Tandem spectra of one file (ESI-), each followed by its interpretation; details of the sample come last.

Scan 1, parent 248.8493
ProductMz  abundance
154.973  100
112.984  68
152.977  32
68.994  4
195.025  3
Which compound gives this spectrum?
Likely inorganic or metal-containing ion. The spectrum may be mixed. Retention 26.5 min. CE 21.5.

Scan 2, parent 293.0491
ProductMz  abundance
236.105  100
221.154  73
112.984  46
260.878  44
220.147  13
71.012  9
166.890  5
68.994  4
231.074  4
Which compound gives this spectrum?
Likely inorganic or metal-containing ion. The spectrum may be mixed. Retention 26.5 min. CE 21.5.

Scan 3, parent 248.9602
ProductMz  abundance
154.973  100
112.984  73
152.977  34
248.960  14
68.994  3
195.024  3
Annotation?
Likely inorganic or metal-containing ion. Retention 26.5 min. CE 21.5.

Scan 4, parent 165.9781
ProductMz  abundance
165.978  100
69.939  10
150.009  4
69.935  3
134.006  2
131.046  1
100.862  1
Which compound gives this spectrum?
Likely inorganic or metal-containing ion. The spectrum may be mixed. Retention 26.5 min. CE 21.5.

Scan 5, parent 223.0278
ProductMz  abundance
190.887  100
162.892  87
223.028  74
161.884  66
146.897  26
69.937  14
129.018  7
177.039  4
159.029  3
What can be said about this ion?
Likely inorganic or metal-containing ion. The spectrum may be mixed. Retention 26.5 min. CE 21.5.

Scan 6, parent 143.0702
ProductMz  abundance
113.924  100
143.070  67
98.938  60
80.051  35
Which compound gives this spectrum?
Likely inorganic or metal-containing ion. This scan alone may not settle the call. The spectrum may be mixed. Retention 26.5 min. CE 21.5.

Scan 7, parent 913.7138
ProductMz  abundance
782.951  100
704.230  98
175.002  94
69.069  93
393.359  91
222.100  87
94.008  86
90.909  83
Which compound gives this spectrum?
Tentative composition C56H97O9-. This scan alone may not settle the call. Some main peaks are unassigned, so the spectrum may be mixed. Retention 26.6 min. CE 21.5.

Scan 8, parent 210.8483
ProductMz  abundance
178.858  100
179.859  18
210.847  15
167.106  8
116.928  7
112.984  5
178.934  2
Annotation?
Likely inorganic or metal-containing ion. Retention 26.6 min. CE 21.5.

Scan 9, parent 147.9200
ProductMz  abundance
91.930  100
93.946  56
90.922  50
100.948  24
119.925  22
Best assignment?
Likely inorganic or metal-containing ion. Retention 26.6 min. CE 21.5.

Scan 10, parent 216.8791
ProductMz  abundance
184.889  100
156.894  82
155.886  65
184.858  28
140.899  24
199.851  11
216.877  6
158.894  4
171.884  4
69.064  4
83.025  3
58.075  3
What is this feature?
Likely inorganic or metal-containing ion. Retention 26.6 min. CE 21.5.

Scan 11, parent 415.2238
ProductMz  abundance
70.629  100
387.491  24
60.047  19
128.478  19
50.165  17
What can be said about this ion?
Tentative composition C23H31N2O5-. Another ion of the same compound would help confirm this. Some main peaks are unassigned, so the spectrum may be mixed. Retention 26.6 min. CE 21.5.

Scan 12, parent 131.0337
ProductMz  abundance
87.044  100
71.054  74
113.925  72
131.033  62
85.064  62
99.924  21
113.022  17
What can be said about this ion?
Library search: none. No formula scored well. Losses from the precursor: CO2 to 87.044. The spectrum may be mixed. Retention 26.6 min. CE 21.5.

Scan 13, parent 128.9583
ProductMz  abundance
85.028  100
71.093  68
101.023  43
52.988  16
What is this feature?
Likely inorganic or metal-containing ion. This scan alone may not settle the call. The spectrum may be mixed. Retention 26.6 min. CE 21.5.

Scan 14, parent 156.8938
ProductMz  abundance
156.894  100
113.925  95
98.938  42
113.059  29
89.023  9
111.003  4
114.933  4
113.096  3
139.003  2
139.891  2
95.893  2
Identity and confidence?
Likely inorganic or metal-containing ion. The spectrum may be mixed. Retention 26.6 min. CE 21.5.

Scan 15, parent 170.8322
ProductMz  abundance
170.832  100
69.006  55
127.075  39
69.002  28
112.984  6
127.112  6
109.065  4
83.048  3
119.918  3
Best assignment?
Likely inorganic or metal-containing ion. This scan alone may not settle the call. The spectrum may be mixed. Retention 26.6 min. CE 21.5.

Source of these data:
Species: Solanum lycopersicum
Mass spectrometer: Thermo Q Exactive Plus Orbitrap
Sample metadata: strain: Moneymaker; treatment: hypoxia (48 h waterlogging); method: C30 reversed phase, negative mode; material: roots; extract: isopropanol/chloroform/methanol lipid extraction; chromatography: Reversed phase; Thermo Accucore C30 (150 x 2.1mm,2.6um)
Dataset: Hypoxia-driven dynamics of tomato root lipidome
